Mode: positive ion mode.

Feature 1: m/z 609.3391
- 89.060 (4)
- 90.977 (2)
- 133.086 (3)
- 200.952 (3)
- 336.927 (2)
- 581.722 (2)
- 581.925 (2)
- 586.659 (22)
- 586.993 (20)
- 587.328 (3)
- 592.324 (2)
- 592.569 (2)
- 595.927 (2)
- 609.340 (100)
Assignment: The ion is C34H50NaO8+. Another ion of the same compound would help confirm this. Elutes at 783 s.

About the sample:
Source given for the study: environmental samples
Acquired on: Q Exactive
Preparation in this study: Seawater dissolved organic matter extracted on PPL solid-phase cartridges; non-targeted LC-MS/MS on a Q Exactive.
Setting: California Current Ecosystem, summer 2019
Extract: PPL solid-phase extraction
Material: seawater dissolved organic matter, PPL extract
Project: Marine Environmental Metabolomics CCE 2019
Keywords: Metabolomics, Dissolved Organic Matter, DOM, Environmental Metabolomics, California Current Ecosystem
